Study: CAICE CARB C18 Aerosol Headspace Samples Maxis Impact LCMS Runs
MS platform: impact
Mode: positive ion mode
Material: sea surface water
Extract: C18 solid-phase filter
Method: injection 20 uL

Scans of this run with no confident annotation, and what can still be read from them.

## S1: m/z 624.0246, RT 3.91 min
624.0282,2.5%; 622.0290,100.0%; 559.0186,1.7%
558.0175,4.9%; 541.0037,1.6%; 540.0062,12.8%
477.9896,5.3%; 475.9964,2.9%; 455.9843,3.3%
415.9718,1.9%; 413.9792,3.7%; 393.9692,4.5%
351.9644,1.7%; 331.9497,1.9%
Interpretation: Likely inorganic or metal-containing ion. This scan alone may not settle the call.

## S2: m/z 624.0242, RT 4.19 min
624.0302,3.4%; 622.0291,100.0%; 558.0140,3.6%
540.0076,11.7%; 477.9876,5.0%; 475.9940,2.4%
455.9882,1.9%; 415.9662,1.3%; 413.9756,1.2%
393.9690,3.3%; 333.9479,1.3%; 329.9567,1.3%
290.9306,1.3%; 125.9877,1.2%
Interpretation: Likely inorganic or metal-containing ion. This scan alone may not settle the call.

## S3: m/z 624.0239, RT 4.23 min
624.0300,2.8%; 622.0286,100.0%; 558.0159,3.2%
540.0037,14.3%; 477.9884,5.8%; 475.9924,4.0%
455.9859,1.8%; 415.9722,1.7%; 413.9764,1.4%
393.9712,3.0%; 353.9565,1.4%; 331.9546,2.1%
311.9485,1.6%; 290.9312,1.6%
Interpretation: Likely inorganic or metal-containing ion. This scan alone may not settle the call.

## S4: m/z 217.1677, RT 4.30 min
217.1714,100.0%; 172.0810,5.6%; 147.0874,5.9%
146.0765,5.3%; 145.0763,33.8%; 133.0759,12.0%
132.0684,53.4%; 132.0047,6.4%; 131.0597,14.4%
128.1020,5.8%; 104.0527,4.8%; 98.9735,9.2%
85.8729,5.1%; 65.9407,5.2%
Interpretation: [M+H]+ of C14H20N2; best candidate, uncertain: 2-heptyl-1H-benzimidazole, CCCCCCCc1nc2ccccc2[nH]1. Class: Benzimidazoles. This scan alone may not settle the call.
Structure candidates for C14H20N2 [M+H]+, most likely first: 2-heptyl-1H-benzimidazole, CCCCCCCc1nc2ccccc2[nH]1: 0.65; other: 0.35
Peak assignments: 217.1714 C14H21N2+ precursor; 145.0763 C9H9N2+; 133.0759 C8H9N2+; 131.0597 C8H7N2+

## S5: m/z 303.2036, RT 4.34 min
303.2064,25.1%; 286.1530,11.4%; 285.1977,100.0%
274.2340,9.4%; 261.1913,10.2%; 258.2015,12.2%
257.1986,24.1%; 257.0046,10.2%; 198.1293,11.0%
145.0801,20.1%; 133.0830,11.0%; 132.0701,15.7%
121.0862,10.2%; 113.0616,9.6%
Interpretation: Ion C18H27N2O2+, likely [M+H]+ of C18H26N2O2; structure open. This scan alone may not settle the call.
Structure candidates for C18H26N2O2 [M+H]+, most likely first: O=C(O)CCCCCCCCCCc1nc2ccccc2[nH]1 (in silico): 0.19; other: 0.81
Peak assignments: 303.2064 C18H27N2O2+ precursor; 285.1977 C18H25N2O+; 257.1986 C17H25N2+; 198.1293 C14H16N+; 113.0616 C6H9O2+

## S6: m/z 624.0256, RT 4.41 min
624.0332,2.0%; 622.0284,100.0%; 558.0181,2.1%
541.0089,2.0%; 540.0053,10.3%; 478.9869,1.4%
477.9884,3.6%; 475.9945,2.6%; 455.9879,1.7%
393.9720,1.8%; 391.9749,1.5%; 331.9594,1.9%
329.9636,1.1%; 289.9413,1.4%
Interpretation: Likely inorganic or metal-containing ion. This scan alone may not settle the call.

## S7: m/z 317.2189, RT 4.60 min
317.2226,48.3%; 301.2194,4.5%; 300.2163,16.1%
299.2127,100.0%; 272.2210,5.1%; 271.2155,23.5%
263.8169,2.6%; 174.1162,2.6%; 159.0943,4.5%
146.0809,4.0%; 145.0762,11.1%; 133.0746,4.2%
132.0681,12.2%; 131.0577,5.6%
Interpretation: Ion formula probably C19H29N2O2+.
Peak assignments: 317.2226 C19H29N2O2+ precursor; 299.2127 C19H27N2O+; 271.2155 C18H27N2+; 145.0762 C9H9N2+; 133.0746 C8H9N2+

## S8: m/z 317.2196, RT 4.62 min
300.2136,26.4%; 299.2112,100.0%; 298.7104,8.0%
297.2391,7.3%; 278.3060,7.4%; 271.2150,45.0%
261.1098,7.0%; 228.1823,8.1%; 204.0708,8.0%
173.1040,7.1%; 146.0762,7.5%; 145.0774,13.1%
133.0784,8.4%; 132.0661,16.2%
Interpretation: Ion C19H29N2O2+, likely [M+H]+ of C19H28N2O2; structure open. This scan alone may not settle the call.
Structure candidates for C19H28N2O2 [M+H]+, most likely first: O=C(O)CCCCCCCCCCCc1nc2ccccc2[nH]1 (in silico): 0.19; other: 0.81
Peak assignments: 299.2112 C19H27N2O+; 271.2150 C18H27N2+; 145.0774 C9H9N2+

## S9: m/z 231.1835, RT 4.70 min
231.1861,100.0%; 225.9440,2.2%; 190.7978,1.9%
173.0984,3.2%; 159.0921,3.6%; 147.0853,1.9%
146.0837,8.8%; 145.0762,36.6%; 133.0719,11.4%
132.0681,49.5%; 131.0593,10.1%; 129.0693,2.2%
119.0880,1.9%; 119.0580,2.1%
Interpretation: [M+H]+ of C15H22N2; best candidate, uncertain: 2-octyl-1H-benzimidazole, CCCCCCCCc1nc2ccccc2[nH]1.
Structure candidates for C15H22N2 [M+H]+, most likely first: 2-octyl-1H-benzimidazole, CCCCCCCCc1nc2ccccc2[nH]1: 0.66; other: 0.34
Peak assignments: 231.1861 C15H23N2+ precursor; 159.0921 C10H11N2+; 145.0762 C9H9N2+; 131.0593 C8H7N2+; 129.0693 C10H9+

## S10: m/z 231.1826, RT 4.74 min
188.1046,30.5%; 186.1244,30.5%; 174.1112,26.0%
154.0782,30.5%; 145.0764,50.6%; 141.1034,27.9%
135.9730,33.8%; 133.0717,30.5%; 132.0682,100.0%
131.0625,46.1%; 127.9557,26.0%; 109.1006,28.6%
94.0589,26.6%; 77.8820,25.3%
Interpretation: Composition C15H23N2+; not identified further. This scan alone may not settle the call.

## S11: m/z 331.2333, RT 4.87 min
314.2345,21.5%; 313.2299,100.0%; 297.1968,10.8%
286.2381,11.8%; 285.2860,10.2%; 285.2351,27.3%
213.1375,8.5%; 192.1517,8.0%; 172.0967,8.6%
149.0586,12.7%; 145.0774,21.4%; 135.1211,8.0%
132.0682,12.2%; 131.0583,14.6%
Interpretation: Ion formula probably C20H31N2O2+. This scan alone may not settle the call.
Peak assignments: 313.2299 C20H29N2O+; 297.1968 C19H25N2O+; 285.2351 C19H29N2+; 213.1375 C14H17N2+; 149.0586 C9H9O2+; 145.0774 C9H9N2+

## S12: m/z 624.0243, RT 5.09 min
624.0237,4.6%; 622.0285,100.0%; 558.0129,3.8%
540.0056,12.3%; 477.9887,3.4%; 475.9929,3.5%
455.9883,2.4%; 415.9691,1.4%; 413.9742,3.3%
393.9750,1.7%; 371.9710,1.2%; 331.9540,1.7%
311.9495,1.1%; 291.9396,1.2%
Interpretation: Likely inorganic or metal-containing ion. This scan alone may not settle the call.

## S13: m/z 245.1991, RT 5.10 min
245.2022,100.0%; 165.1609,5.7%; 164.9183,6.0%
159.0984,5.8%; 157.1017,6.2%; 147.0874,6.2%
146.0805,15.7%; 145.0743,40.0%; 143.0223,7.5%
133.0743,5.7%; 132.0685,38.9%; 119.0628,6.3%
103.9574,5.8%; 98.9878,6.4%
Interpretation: Ion formula probably C16H25N2+.

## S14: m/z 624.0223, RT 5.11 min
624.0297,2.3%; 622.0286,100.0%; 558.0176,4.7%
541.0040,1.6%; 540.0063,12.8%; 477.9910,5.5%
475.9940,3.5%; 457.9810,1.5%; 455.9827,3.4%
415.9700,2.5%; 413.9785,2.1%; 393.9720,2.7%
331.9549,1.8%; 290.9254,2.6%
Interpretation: Likely inorganic or metal-containing ion. This scan alone may not settle the call.

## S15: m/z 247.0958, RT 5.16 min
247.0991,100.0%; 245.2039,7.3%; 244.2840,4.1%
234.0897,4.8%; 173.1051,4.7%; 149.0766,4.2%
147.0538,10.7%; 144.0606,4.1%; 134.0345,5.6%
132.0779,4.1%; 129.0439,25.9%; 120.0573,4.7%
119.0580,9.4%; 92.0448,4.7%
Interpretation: Ion formula probably C15H11N4+. This scan alone may not settle the call.

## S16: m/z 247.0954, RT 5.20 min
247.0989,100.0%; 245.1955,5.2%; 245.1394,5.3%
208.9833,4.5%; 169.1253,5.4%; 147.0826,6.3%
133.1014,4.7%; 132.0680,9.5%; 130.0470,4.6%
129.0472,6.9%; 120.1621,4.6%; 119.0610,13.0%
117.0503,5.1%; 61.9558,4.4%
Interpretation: Ion formula probably C15H11N4+. This scan alone may not settle the call.

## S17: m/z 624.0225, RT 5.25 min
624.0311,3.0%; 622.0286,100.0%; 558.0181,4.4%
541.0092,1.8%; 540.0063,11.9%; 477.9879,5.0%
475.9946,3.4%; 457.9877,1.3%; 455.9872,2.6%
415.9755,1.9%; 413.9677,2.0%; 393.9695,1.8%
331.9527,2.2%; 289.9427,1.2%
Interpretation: Likely inorganic or metal-containing ion. This scan alone may not settle the call.

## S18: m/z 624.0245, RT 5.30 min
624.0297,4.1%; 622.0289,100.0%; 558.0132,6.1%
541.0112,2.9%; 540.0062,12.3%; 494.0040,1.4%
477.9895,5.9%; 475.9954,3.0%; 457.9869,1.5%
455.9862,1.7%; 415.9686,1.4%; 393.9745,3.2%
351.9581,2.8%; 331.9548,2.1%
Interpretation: Likely inorganic or metal-containing ion. This scan alone may not settle the call.

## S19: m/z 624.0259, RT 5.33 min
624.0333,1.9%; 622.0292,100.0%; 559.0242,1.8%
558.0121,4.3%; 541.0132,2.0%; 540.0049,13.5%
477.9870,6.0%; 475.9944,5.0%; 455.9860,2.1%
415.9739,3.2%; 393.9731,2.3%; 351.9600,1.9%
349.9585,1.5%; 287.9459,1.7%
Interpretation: Likely inorganic or metal-containing ion. This scan alone may not settle the call.

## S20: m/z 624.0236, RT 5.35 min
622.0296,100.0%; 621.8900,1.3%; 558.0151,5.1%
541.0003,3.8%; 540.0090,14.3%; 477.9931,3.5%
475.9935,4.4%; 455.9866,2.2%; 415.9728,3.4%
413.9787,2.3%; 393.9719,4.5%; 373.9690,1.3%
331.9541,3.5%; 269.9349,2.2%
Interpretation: Likely inorganic or metal-containing ion. This scan alone may not settle the call.

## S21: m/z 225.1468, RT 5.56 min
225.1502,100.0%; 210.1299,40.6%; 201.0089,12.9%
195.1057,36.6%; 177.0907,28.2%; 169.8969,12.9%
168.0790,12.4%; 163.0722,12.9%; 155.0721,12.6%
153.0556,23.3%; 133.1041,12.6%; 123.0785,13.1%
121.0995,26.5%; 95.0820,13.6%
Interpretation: Ion formula probably C13H21O3+. This scan alone may not settle the call. Much of the strong signal is not assigned to this ion.

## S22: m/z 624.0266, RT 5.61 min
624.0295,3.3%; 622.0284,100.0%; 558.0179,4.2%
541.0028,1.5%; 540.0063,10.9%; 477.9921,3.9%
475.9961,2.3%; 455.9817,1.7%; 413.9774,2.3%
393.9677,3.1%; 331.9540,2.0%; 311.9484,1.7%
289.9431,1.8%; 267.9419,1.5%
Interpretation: Likely inorganic or metal-containing ion. This scan alone may not settle the call.

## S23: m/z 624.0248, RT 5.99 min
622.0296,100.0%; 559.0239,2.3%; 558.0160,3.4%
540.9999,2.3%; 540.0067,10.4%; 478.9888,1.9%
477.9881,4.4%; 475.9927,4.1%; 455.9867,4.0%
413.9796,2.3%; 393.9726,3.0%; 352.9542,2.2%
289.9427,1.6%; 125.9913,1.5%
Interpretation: Likely inorganic or metal-containing ion. This scan alone may not settle the call.

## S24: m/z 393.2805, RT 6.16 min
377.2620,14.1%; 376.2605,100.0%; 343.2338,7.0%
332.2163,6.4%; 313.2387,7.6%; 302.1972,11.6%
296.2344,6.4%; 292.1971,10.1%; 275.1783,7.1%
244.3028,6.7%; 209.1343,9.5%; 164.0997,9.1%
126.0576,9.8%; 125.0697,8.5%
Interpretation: [M+NH4]+ of C21H33N3O3; best candidate, uncertain: CC(C)(C)C(=O)Nc1cc(NC(=O)C(C)(C)C)cc(NC(=O)C(C)(C)C)c1. Class: Benzene and substituted derivatives. This scan alone may not settle the call.
Structure candidates for C21H33N3O3 [M+NH4]+, most likely first: CC(C)(C)C(=O)Nc1cc(NC(=O)C(C)(C)C)cc(NC(=O)C(C)(C)C)c1: 0.61; N-[3,5-bis(2-methylbutanoylamino)phenyl]-2-methylbutanamide, CCC(C)C(=O)Nc1cc(NC(=O)C(C)CC)cc(NC(=O)C(C)CC)c1: 0.04; other: 0.35
Peak assignments: 376.2605 C21H34N3O3+; 313.2387 C19H29N4+; 296.2344 C16H30N3O2+; 275.1783 C16H23N2O2+; 209.1343 C16H17+; 125.0697 C6H9N2O+

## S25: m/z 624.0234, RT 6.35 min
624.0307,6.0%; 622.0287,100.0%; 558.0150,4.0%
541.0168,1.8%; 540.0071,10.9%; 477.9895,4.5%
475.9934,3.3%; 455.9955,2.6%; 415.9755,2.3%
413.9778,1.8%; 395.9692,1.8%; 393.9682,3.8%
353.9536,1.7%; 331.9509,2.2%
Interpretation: Likely inorganic or metal-containing ion. This scan alone may not settle the call.

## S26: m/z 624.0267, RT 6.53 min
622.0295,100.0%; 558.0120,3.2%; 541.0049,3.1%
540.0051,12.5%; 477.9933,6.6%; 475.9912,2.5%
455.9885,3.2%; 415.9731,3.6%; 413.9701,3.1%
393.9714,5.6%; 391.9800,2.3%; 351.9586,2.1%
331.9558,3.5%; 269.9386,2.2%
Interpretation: Likely inorganic or metal-containing ion. This scan alone may not settle the call.

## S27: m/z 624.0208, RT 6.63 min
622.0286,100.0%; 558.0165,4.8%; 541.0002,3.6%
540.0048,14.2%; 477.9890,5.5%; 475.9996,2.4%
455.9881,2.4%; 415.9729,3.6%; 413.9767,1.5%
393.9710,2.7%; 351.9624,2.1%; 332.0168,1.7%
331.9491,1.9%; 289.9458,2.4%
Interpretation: Likely inorganic or metal-containing ion. This scan alone may not settle the call.

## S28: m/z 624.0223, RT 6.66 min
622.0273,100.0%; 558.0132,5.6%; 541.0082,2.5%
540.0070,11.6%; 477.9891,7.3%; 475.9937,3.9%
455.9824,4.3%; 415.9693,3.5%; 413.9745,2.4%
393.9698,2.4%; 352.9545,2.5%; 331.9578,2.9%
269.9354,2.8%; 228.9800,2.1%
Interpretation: Likely inorganic or metal-containing ion. This scan alone may not settle the call.

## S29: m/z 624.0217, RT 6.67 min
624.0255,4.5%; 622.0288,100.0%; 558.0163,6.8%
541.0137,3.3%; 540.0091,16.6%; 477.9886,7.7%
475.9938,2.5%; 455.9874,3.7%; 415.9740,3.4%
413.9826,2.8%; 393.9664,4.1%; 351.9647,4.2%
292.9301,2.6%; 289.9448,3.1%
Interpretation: Likely inorganic or metal-containing ion. This scan alone may not settle the call.
